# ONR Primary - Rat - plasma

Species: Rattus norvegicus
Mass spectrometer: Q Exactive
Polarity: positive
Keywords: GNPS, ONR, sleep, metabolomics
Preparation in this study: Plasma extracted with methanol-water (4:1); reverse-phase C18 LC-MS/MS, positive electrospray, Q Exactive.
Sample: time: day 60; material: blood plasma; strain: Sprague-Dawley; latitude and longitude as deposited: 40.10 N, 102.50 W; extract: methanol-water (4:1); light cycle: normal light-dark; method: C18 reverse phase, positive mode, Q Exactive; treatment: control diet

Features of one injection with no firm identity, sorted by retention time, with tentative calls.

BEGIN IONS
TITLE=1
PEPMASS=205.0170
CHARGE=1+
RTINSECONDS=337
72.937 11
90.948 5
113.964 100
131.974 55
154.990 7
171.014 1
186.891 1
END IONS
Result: Likely inorganic or metal-containing ion. Confidence 0.80.

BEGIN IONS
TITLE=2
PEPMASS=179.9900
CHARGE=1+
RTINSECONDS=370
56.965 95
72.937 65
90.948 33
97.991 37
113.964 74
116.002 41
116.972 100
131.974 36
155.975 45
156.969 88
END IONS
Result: Likely inorganic or metal-containing ion. Confidence 0.80.

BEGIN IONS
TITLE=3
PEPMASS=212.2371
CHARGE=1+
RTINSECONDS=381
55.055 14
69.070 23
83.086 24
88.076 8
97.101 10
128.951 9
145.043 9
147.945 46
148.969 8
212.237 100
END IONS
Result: Composition C14H30N+; not identified further.

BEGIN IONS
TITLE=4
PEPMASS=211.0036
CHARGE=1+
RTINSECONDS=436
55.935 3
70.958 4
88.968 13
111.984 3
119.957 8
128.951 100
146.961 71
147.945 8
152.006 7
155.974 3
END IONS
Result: Likely inorganic or metal-containing ion. Confidence 0.80.

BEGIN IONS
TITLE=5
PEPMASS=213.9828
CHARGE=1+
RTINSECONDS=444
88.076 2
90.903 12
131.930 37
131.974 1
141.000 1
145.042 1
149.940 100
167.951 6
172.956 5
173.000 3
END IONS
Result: Likely inorganic or metal-containing ion. Confidence 0.80.

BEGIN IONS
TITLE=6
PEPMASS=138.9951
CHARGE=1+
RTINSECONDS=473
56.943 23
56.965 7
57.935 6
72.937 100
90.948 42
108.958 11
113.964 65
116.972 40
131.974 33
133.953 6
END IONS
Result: Likely inorganic or metal-containing ion. Confidence 0.80.

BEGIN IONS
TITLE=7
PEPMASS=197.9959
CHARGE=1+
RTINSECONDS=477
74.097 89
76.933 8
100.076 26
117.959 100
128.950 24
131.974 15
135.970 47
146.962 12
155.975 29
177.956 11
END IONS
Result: Likely inorganic or metal-containing ion. Confidence 0.80.

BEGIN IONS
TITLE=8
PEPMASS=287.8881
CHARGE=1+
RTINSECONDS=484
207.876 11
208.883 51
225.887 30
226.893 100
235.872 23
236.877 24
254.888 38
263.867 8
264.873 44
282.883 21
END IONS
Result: Likely inorganic or metal-containing ion. Confidence 0.80.
